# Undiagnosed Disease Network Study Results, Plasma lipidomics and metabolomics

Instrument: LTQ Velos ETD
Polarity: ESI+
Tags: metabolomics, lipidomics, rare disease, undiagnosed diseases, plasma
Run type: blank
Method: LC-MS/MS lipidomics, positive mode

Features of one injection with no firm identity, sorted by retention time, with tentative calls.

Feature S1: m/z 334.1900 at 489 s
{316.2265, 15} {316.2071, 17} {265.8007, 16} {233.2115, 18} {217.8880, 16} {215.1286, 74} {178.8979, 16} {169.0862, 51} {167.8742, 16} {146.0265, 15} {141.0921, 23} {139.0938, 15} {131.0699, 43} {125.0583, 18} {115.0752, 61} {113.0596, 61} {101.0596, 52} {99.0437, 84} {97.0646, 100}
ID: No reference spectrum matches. No formula scored well. Low-mass fragments fit 169.0862 C9H13O3+, 131.0699 C6H11O3+, 115.0752 C6H11O2+, 113.0596 C6H9O2+, 101.0596 C5H9O2+, 99.0437 C5H7O2+, 97.0646 C6H9O+.

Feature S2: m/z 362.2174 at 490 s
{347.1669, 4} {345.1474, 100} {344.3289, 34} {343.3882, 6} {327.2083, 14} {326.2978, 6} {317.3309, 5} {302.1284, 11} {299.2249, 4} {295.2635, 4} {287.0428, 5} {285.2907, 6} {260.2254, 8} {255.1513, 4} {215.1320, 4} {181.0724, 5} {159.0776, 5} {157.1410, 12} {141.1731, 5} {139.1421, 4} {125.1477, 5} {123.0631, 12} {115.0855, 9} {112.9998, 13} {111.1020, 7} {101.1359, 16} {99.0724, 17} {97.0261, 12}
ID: Composition C17H32NO7+; not identified further. A better scan would help confirm this. Much of the strong signal is not assigned to this ion.

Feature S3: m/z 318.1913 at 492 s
{318.1917, 8} [C15H28NO6+ precursor] {257.9955, 6} {203.0921, 3} {169.0861, 5} [C9H13O3+] {165.0903, 4} [C10H13O2+] {157.0861, 44} [C8H13O3+] {145.0488, 4} {141.0910, 6} [C8H13O2+] {137.0967, 6} [C9H13O+] {125.0600, 3} {123.0806, 5} [C8H11O+] {115.0753, 33} [C6H11O2+] {113.0598, 9} [C6H9O2+] {111.0444, 5} [C6H7O2+] {109.0650, 5} [C7H9O+] {101.0597, 14} [C5H9O2+] {99.0439, 100} [C5H7O2+] {97.0646, 47} [C6H9O+] {95.0854, 7} [C7H11+]
ID: Ion C15H28NO6+, likely [M+NH4]+ of C15H24O6; structure open. Confidence 0.87.
Ranked candidates for C15H24O6 [M+NH4]+: CC=COC1C(C2COC(C)(C)O2)OC2OC(C)(C)OC21 (0.11); none of these (0.89)

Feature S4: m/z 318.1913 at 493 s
{301.1877, 100} {283.1638, 15} {243.2029, 8} {183.2141, 5} {169.1238, 11} {157.0762, 37} {155.0354, 5} {143.0885, 3} {141.1577, 4} {127.0773, 7} {125.1419, 5} {123.1054, 4} {115.0762, 9} [C6H11O2+] {113.0458, 8} {109.1103, 6} {101.0654, 9} {99.0676, 19} {97.1138, 14}
ID: Composition C15H28NO6+; not identified further. A better scan would help confirm this. Confidence 0.96.

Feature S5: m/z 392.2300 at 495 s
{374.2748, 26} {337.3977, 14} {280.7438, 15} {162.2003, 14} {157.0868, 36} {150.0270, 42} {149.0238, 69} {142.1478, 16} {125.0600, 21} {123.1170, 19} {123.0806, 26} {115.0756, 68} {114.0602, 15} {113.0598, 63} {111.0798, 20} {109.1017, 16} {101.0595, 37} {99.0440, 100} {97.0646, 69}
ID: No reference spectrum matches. No formula scored well. Low-mass fragments fit 125.0600 C7H9O2+, 123.1170 C9H15+, 123.0806 C8H11O+, 115.0756 C6H11O2+, 113.0598 C6H9O2+, 109.1017 C8H13+, 101.0595 C5H9O2+, 99.0440 C5H7O2+, 97.0646 C6H9O+.

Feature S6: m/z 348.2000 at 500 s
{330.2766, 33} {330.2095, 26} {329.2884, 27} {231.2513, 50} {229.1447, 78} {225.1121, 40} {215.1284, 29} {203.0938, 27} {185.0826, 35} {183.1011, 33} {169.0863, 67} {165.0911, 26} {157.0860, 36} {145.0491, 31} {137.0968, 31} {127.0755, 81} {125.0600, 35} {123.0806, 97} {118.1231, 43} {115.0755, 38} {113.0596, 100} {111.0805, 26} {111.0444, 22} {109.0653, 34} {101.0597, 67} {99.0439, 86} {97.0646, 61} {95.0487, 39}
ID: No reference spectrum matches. No formula scored well. Low-mass fragments fit 157.0860 C8H13O3+, 127.0755 C7H11O2+, 125.0600 C7H9O2+, 123.0806 C8H11O+, 118.1231 C6H16NO+, 115.0755 C6H11O2+, 113.0596 C6H9O2+, 111.0805 C7H11O+, 111.0444 C6H7O2+, 109.0653 C7H9O+, 101.0597 C5H9O2+, 99.0439 C5H7O2+, 97.0646 C6H9O+, 95.0487 C6H7O+.

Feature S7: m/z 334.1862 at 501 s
{272.9710, 12} {241.2723, 33} {215.1280, 65} [C11H19O4+] {186.1722, 14} {169.0858, 44} [C9H13O3+] {163.1754, 16} {162.0333, 16} {157.1932, 15} {157.0867, 28} [C8H13O3+] {137.0956, 24} [C9H13O+] {131.0701, 38} [C6H11O3+] {125.0594, 24} [C7H9O2+] {123.0799, 27} [C8H11O+] {115.0754, 62} [C6H11O2+] {113.0593, 49} [C6H9O2+] {111.0805, 25} [C7H11O+] {111.0436, 20} [C6H7O2+] {109.0647, 17} [C7H9O+] {108.9243, 13} {101.0594, 54} [C5H9O2+] {99.0439, 71} [C5H7O2+] {97.0871, 13} {97.0646, 100} [C6H9O+] {95.0852, 21} [C7H11+]
ID: Best ion formula, uncertain: C15H28NO7+. The call may need more than this one scan. Confidence 0.82.

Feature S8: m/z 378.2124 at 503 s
{360.2979, 14} {360.2231, 13} {360.1987, 13} {290.3252, 16} {271.1712, 14} {257.9927, 19} {221.1017, 15} [C9H17O6+] {219.9813, 15} {215.7686, 15} {159.1346, 12} {144.0640, 32} {142.1119, 14} {142.0991, 32} {141.0913, 49} [C8H13O2+] {131.0708, 16} [C6H11O3+] {123.0804, 45} [C8H11O+] {115.0758, 40} [C6H11O2+] {113.0595, 29} [C6H9O2+] {111.0802, 29} [C7H11O+] {101.8817, 13} {101.0597, 42} [C5H9O2+] {99.0440, 100} [C5H7O2+] {97.0647, 74} [C6H9O+]
ID: Best ion formula, uncertain: C17H32NO8+. The call may need more than this one scan. Confidence 0.67.

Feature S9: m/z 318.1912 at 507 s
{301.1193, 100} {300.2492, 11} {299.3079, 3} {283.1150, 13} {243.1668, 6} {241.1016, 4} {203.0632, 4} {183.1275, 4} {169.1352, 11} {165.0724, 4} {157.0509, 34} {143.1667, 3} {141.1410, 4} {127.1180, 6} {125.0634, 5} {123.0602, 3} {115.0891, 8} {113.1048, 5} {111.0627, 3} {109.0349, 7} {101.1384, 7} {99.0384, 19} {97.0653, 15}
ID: Composition C15H28NO6+; not identified further. A better scan would help confirm this. Much of the strong signal is not assigned to this ion.

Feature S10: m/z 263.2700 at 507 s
{245.2270, 3} {245.1539, 8} {245.1178, 4} {132.1385, 100} [C7H18NO+] {104.9923, 18}
ID: Best ion formula, uncertain: C14H35N2O2+. Confidence 0.74.

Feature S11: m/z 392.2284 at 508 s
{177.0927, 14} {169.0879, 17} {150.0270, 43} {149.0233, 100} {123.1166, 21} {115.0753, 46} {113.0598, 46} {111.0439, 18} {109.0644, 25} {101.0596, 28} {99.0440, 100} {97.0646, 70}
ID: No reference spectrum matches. No formula scored well. Low-mass fragments fit 123.1166 C9H15+, 115.0753 C6H11O2+, 113.0598 C6H9O2+, 111.0439 C6H7O2+, 109.0644 C7H9O+, 101.0596 C5H9O2+, 99.0440 C5H7O2+, 97.0646 C6H9O+.

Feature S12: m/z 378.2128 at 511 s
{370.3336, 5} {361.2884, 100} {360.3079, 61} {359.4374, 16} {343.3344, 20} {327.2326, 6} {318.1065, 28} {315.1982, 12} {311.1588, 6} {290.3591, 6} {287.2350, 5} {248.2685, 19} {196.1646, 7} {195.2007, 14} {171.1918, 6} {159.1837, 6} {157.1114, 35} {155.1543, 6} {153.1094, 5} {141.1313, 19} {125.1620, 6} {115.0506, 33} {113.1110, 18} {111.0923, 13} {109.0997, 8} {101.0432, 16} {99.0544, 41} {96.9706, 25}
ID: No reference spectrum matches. No formula scored well. Low-mass fragments fit 155.1543 C9H19N2+, 115.0506 C4H7N2O2+, 111.0923 C6H11N2+.

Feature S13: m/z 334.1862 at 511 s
{318.1444, 17} {316.1956, 26} {280.1757, 17} [C12H26NO6+ loss of C3H2O] {273.0780, 17} {241.2728, 24} {215.2472, 19} {215.1281, 83} [C11H19O4+] {169.0857, 30} [C9H13O3+] {162.9624, 16} {158.0571, 16} {157.0858, 28} [C8H13O3+] {148.1481, 15} {141.8762, 19} {141.0923, 26} {140.0784, 19} {137.0949, 25} {131.0703, 41} [C6H11O3+] {125.0599, 20} [C7H9O2+] {123.0815, 25} [C8H11O+] {115.0757, 52} [C6H11O2+] {113.0596, 47} [C6H9O2+] {101.0596, 63} [C5H9O2+] {99.0439, 78} [C5H7O2+] {97.0646, 100} [C6H9O+] {95.0855, 24} [C7H11+]
ID: Ion C15H28NO7+, likely [M+NH4]+ of C15H24O7; structure open. A better scan would help confirm this. Confidence 0.73.

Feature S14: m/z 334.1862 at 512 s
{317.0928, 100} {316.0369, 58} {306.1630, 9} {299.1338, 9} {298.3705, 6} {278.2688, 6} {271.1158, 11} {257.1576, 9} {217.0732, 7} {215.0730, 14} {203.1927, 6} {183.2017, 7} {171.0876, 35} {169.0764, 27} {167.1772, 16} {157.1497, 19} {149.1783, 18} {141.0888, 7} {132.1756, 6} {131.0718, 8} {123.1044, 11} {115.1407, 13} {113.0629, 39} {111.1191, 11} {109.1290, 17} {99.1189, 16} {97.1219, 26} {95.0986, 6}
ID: Composition C15H28NO7+; not identified further. A better scan would help confirm this. Much of the strong signal is not assigned to this ion.

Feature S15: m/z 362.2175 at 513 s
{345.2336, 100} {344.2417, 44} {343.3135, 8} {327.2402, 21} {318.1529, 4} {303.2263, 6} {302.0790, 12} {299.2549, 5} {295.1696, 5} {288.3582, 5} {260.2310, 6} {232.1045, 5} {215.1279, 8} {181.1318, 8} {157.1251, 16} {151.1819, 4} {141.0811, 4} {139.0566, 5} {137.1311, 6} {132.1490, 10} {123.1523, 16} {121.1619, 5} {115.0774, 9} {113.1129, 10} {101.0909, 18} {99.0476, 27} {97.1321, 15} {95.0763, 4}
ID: Composition C17H32NO7+; not identified further. A better scan would help confirm this. Much of the strong signal is not assigned to this ion.

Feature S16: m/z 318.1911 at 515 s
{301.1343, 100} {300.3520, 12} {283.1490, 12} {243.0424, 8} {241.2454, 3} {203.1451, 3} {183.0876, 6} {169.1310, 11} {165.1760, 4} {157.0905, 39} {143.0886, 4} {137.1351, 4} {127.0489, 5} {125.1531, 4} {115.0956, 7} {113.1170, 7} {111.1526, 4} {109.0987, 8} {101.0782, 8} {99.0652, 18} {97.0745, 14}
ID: Composition C15H28NO6+; not identified further. A better scan would help confirm this. Much of the strong signal is not assigned to this ion.

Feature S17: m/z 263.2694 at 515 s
{245.2268, 3} {245.1539, 7} {245.1179, 4} {217.1593, 4} {203.1070, 3} {137.0963, 4} {132.1385, 100} [C7H18NO+] {123.0806, 4} {104.9922, 15}
ID: Best ion formula, uncertain: C14H35N2O2+. Confidence 0.74.

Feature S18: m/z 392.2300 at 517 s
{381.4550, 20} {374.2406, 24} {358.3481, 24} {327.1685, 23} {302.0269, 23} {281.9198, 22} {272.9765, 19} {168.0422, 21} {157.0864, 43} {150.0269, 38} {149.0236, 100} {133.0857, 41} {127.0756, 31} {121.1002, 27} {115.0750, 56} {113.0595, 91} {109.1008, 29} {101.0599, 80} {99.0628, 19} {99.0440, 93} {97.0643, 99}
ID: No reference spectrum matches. No formula scored well. Low-mass fragments fit 157.0864 C8H13O3+, 133.0857 C6H13O3+, 127.0756 C7H11O2+, 115.0750 C6H11O2+, 113.0595 C6H9O2+, 109.1008 C8H13+, 101.0599 C5H9O2+, 99.0440 C5H7O2+.

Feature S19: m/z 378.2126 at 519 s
{369.0291, 16} {359.2434, 16} {277.7878, 16} {198.9758, 20} {142.8620, 15} {142.0990, 40} {141.0909, 48} [C8H13O2+] {131.0701, 33} [C6H11O3+] {130.9665, 16} {128.8650, 16} {123.0808, 35} [C8H11O+] {118.0556, 19} {115.0751, 47} [C6H11O2+] {113.0597, 34} [C6H9O2+] {106.8744, 17} {101.0596, 42} [C5H9O2+] {99.0440, 100} [C5H7O2+] {97.0646, 82} [C6H9O+] {95.0846, 25} [C7H11+]
ID: Best ion formula, uncertain: C17H32NO8+. The call may need more than this one scan. Confidence 0.65.
